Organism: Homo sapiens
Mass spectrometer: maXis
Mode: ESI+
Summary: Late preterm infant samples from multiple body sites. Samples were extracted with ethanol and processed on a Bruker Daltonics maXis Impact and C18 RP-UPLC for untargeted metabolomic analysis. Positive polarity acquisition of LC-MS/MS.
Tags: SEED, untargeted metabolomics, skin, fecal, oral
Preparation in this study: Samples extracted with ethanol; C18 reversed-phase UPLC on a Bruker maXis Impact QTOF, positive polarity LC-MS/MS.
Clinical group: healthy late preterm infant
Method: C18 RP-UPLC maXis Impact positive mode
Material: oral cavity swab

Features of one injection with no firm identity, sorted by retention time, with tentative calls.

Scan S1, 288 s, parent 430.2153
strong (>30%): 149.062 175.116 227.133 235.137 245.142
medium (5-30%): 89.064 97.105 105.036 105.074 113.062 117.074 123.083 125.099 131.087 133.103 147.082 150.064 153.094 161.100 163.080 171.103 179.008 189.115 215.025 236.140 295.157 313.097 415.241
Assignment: Losses from the precursor: C8H13NO5 to 227.133. Fragments with one fitting formula: 123.083 C8H11O+, 113.062 C6H9O2+.

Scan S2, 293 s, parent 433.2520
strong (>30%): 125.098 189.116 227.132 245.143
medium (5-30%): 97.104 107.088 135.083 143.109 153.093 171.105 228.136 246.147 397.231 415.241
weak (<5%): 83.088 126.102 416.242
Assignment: Losses from the precursor: H2O to 415.241, 2 H2O to 397.231. Fragments with one fitting formula: 143.109 C8H15O2+.

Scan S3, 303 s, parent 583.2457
strong (>30%): 201.131 463.202 [C24H31O9+] 523.224 [C26H35O11+ (loss of C2H4O2)] 583.245 [C28H39O13+ (precursor)]
medium (5-30%): 95.051 [C6H7O+] 143.088 [C11H11+] 159.120 183.121 202.134 283.136 [C18H19O3+] 332.108 343.158 403.179 [C22H27O7+] 404.183 464.205 524.226
weak (<5%): 117.073 144.092 147.086 223.114 [C16H15O+] 261.114 [C15H17O4+] 261.154 344.160 525.233 580.363 581.373
Assignment: Ion formula probably C28H39O13+. A better scan would help confirm this. Estimated probability 0.54.

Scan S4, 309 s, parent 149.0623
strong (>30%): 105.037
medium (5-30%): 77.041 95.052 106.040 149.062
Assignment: Ranked ion formulas (unconfirmed): C6H13O2S+ (59% of fragment height).

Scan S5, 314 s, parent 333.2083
strong (>30%): 121.030 [C7H5O2+] 149.062 [C9H9O2+] 165.057
medium (5-30%): 105.035 [C7H5O+] 150.064 166.060 195.104 [C11H15O3+] 215.026 333.207 [C20H29O4+ (precursor)]
weak (<5%): 197.016 331.194
Assignment: Ion formula probably C20H29O4+. A better scan would help confirm this. Estimated probability 0.75.

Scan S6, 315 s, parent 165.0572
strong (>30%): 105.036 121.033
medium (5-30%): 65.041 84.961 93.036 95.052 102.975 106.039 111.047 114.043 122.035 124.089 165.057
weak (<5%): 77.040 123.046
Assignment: Losses from the precursor: C2H4O2 to 105.036. Ranked ion formulas (unconfirmed): C6H13O3S+ (42% of fragment height).

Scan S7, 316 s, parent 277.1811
strong (>30%): 277.181 [C17H25O3+ (precursor)]
medium (5-30%): 95.052 105.036 [C7H5O+] 105.071 [C8H9+] 135.119 149.025 [C8H5O3+] 215.027
weak (<5%): 81.071 [C6H9+] 91.058 107.087 [C8H11+] 109.101 [C8H13+] 137.062 [C8H9O2+] 149.137
Assignment: Ion formula probably C17H25O3+. Estimated probability 0.77.

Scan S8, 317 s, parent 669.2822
strong (>30%): 609.260 669.282 [C30H46NaO15+ (precursor)]
medium (5-30%): 169.103 [C13H13+] 227.147 287.169 429.196 [C17H33O12+] 489.216 490.221 549.238 550.240 610.266 611.265
weak (<5%): 95.051 228.148 337.109 347.191 353.103 369.173 430.195 551.240
Assignment: Ion formula probably C30H46NaO15+. A better scan would help confirm this. Estimated probability 0.65.

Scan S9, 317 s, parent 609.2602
strong (>30%): 549.239 [C28H37O11+ (loss of H5NaO2)] 609.260 [C28H42NaO13+ (precursor)]
medium (5-30%): 143.086 [C11H11+] 227.146 [C16H19O+] 261.110 309.146 [C18H22NaO3+] 369.171 [C20H26NaO5+] 429.196 [C17H33O12+] 489.217 [C26H33O9+] 490.220 550.241
weak (<5%): 105.073 109.066 [C7H9O+] 119.085 129.072 [C10H9+] 157.103 [C12H13+] 183.120 185.134 [C14H17+] 228.149 267.162 [C15H23O4+] 369.099 [C11H22NaO12+] 387.171 387.210 401.040 551.248 606.375 607.323 607.385
Assignment: Ion C28H42NaO13+, likely [M+Na]+ of C28H42O13; structure open. A better scan would help confirm this. Estimated probability 0.88.

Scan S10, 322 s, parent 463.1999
strong (>30%): 463.200 [C22H32NaO9+ (precursor)]
medium (5-30%): 233.082 347.115 [C16H20NaO7+]
weak (<5%): 105.034 [C7H5O+] 149.062 [C9H9O2+] 348.117 461.258 461.303
Assignment: Ion C22H32NaO9+, likely [M+Na]+ of C22H32O9; structure open. A better scan would help confirm this. Estimated probability 0.73.

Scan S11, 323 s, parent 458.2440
strong (>30%): 105.035 [C7H5O+] 149.061 [C9H9O2+] 163.077 [C10H11O2+]
medium (5-30%): 115.039 [C5H7O3+] 150.066 159.067 [C7H11O4+] 164.080 193.091 215.027 227.129 [C12H19O4+] 233.083 [C13H13O4+] 243.085 [C11H15O6+] 247.089 261.111 285.068 347.117 365.164 [C19H25O7+ (loss of C3H11NO2)] 455.234
weak (<5%): 123.044 [C7H7O2+] 131.089 151.070 157.109 173.080 [C8H13O4+]
Assignment: Ion formula probably C22H36NO9+. A better scan would help confirm this. Estimated probability 0.73.

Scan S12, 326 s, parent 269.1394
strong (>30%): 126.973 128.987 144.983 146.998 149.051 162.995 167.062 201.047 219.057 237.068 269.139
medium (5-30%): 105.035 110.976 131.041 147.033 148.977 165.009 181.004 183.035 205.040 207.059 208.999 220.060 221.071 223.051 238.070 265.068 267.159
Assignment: Ion formula probably C12H22NaO5+. Another ion of the same compound would help confirm this. Much of the strong signal is not assigned to this ion.

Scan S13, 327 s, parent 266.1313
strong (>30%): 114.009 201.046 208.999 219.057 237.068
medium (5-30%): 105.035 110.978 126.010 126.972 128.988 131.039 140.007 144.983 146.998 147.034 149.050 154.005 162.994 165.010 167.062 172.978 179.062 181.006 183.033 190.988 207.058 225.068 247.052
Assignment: Losses from the precursor: C3H9N to 207.058.

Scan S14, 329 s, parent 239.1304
strong (>30%): 105.036 [C7H5O+] 163.078 [C10H11O2+ (loss of C3H8O2)]
medium (5-30%): 91.055 [C7H7+] 95.049 [C6H7O+] 106.038
weak (<5%): 81.073 133.103 [C10H13+] 151.116
Assignment: Ion C13H19O4+, likely [M+H]+ of C13H18O4; structure open. Estimated probability 0.79.
Structure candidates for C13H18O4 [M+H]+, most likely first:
1-(2-hydroxypropoxy)propan-2-yl benzoate, CC(O)COCC(C)OC(=O)c1ccccc1, p=0.08
2-(2-hydroxypropoxy)propyl benzoate, CC(O)COC(C)COC(=O)c1ccccc1, p=0.06
3-(3-hydroxypropoxy)propyl benzoate, O=C(OCCCOCCCO)c1ccccc1, p=0.06
1-(1-hydroxypropan-2-yloxy)propan-2-yl benzoate, CC(CO)OCC(C)OC(=O)c1ccccc1, p=0.03
2-(1-hydroxypropan-2-yloxy)propyl benzoate, CC(CO)OC(C)COC(=O)c1ccccc1, p=0.03
something else, p=0.74

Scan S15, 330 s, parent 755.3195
strong (>30%): 695.297 755.319 [C34H52NaO17+ (precursor)]
medium (5-30%): 253.162 [C18H21O+] 313.183 575.254 635.276 636.278 696.300
weak (<5%): 195.119 [C15H15+] 254.165 314.187 395.185 455.206 [C24H32NaO7+] 515.231 516.231 576.260 637.276 697.303
Assignment: Ion formula probably C34H52NaO17+. Estimated probability 0.67.

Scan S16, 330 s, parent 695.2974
strong (>30%): 635.276 695.298 [C32H48NaO15+ (precursor)]
medium (5-30%): 169.103 [C13H13+] 253.162 [C18H21O+] 254.167 515.229 [C26H36NaO9+] 575.254 576.254 636.279 637.277
weak (<5%): 149.063 195.121 [C8H19O5+] 275.143 313.184 335.168 365.139 381.139 389.176 [C16H30NaO9+] 395.187 455.208 456.207 516.239 693.401
Assignment: Ion formula probably C32H48NaO15+. A better scan would help confirm this. Estimated probability 0.68.

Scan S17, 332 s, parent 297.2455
strong (>30%): 133.067 [C9H9O+]
medium (5-30%): 79.056 [C6H7+] 81.071 [C6H9+] 83.088 91.056 [C7H7+] 93.072 [C7H9+] 95.088 [C7H11+] 105.037 105.072 [C8H9+] 107.087 [C8H11+] 111.083 121.104 125.065 127.116 131.088 134.070 135.118 [C10H15+] 145.106 149.133 [C11H17+] 151.112 [C10H15O+] 161.134 [C12H17+] 163.075 179.004 197.015 215.023 227.061 231.056 261.223 [C18H29O+ (loss of 2 H2O)]
Assignment: Ion formula probably C18H33O3+. Estimated probability 0.75.

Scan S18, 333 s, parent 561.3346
strong (>30%): 125.098 [C8H13O+] 157.089 171.103 [C9H15O3+] 175.099 [C8H15O4+] 189.114 [C9H17O4+] 213.115 [C11H17O4+] 227.131 [C12H19O4+] 245.140 [C12H21O5+] 261.111 [C15H17O4+] 355.216 [C19H31O6+] 371.212 [C19H31O7+] 373.227 [C19H33O7+] 387.242 [C20H35O7+] 401.225 543.323 [C28H47O10+ (loss of H2O)] 559.337
medium (5-30%): 97.103 [C7H13+] 107.086 [C8H11+] 111.083 184.075 228.134 231.126 [C11H19O5+] 353.204 369.234 445.261 447.270 505.317 525.312 [C28H45O9+ (loss of 2 H2O)]
Assignment: Ion formula probably C28H49O11+.

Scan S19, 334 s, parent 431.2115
strong (>30%): 133.066 [C9H9O+]
medium (5-30%): 105.034 [C7H5O+] 105.070 [C8H9+] 107.087 [C8H11+] 134.069 149.063 191.108 [C12H15O2+] 215.025 231.108 261.109 291.161 [C17H23O4+] 313.098 333.175 [C19H25O5+ (loss of C5H6O2)] 355.175 [C18H27O7+ (loss of C6H4)] 429.277
weak (<5%): 179.006 223.135 [C13H19O3+] 295.087 335.197 429.192
Assignment: Ion formula probably C24H31O7+. A better scan would help confirm this. Estimated probability 0.81.
